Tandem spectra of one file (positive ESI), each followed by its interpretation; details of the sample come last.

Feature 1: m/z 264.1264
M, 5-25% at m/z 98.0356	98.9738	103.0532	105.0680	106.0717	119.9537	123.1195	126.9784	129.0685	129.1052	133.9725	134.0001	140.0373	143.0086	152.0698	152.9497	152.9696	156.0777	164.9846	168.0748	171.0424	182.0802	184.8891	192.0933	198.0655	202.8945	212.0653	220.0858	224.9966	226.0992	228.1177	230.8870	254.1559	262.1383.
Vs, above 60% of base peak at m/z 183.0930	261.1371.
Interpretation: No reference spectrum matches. No formula scored well. Fragments with one fitting formula: 129.0685 C10H9+, 103.0532 C8H7+. RT 751 s.

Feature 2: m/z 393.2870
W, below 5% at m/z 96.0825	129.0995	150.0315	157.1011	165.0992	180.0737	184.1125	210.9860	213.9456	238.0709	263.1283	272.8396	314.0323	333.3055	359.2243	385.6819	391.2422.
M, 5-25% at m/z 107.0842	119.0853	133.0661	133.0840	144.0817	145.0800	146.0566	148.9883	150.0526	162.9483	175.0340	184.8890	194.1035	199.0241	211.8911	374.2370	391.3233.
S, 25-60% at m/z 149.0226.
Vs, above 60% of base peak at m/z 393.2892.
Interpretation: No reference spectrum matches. No formula scored well. Fragments with one fitting formula: 157.1011 C12H13+, 119.0853 C9H11+. RT 762 s.

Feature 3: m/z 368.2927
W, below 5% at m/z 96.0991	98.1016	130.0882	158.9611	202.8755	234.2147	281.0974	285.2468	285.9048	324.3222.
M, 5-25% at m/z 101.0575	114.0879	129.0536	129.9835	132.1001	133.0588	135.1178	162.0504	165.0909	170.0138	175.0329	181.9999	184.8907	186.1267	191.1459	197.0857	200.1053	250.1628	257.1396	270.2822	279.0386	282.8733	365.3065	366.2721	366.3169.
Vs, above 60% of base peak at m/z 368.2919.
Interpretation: The ion is C23H39NNaO+. Another ion of the same compound would help confirm this. RT 804 s.

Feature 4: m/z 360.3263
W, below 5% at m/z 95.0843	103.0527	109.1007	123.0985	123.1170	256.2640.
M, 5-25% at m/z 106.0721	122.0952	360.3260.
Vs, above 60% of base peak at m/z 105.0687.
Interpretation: Likely C16 0 N-Acyl 2-phenylethylamine, CCCCCCCCCCCCCCCC(=O)NCCc1ccccc1 or a close isomer (C24H41NO, [M+H]+). Estimated probability 0.80. RT 837 s.
Annotated peaks: 103.0527 C8H7+; 105.0687 C8H9+; 122.0952 C8H12N+; 360.3260 C24H42NO+ precursor
Ranked candidates for C24H41NO [M+H]+: 80% C16 0 N-Acyl 2-phenylethylamine, CCCCCCCCCCCCCCCC(=O)NCCc1ccccc1; 20% other

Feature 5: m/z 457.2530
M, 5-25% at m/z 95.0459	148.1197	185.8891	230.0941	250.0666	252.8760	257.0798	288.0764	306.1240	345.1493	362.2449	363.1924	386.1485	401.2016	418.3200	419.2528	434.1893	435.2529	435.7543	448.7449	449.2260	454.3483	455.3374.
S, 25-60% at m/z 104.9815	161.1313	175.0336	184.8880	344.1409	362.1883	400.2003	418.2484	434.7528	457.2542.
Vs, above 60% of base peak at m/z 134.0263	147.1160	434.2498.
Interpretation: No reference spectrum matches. No formula scored well. Fragments with one fitting formula: 161.1313 C12H17+, 147.1160 C11H15+. RT 851 s.

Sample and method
Species: Photorhabdus or Xenorhabdus
Instrument: impact
Study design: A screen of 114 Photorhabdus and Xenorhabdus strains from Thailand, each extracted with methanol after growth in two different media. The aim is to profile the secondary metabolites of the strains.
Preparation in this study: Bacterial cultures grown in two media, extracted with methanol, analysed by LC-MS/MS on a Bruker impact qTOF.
Method: Bruker impact qTOF LC-MS/MS
Material: bacterial culture extract
Extract: methanol
Title: PhotoXeno Thai screen
Tags: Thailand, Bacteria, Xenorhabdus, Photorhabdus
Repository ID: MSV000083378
